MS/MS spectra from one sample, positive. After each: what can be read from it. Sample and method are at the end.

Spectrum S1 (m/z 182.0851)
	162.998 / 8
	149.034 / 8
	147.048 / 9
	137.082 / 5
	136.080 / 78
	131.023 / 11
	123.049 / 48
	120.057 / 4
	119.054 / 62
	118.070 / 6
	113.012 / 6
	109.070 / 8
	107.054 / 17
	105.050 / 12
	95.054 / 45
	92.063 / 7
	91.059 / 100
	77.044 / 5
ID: Mass differences fit CH2O2 to 136.080, C2H5NO2 to 107.054. Ranked ion formulas (unconfirmed): C6H16NO3S+ (61% of fragment height). The first would be C6H15NO3S as [M+H]+. If C6H16NO3S+: main product ions: 147.048 C6H11O2S+, 136.080 C5H14NOS+, 123.049 C4H11O2S+, 119.054 C5H11OS+, 118.070 C5H12NS+, 107.054 C4H11OS+, 91.059 C4H11S+, 77.044 C3H9S+. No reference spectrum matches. Observed at 21 s.

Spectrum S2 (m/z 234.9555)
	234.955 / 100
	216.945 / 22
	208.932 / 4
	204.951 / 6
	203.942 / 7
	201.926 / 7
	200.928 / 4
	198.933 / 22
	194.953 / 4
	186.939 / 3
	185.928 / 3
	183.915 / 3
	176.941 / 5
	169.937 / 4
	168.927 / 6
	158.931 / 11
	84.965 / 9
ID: Likely inorganic or metal-containing ion. Confidence 0.80. Observed at 6 s.

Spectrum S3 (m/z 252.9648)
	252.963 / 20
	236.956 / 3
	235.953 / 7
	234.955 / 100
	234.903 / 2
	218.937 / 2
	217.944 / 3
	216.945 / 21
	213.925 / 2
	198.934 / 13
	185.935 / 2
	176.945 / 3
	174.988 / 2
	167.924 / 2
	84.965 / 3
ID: Likely inorganic or metal-containing ion. Confidence 0.80. Observed at 6 s.

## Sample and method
Species: Mus musculus
Acquired on: impact
Study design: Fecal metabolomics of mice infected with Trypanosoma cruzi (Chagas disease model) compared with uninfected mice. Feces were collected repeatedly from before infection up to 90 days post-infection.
This injection: extract: 50% methanol; latitude and longitude as deposited: 32.84 N, 117.26 W; material: feces; time: day 10 post-infection; infection phase: post; method: LC-MS C18 positive ESI, maXis Impact; health: Chagas disease (infected); treatment: Trypanosoma cruzi infection (CL+Luc)
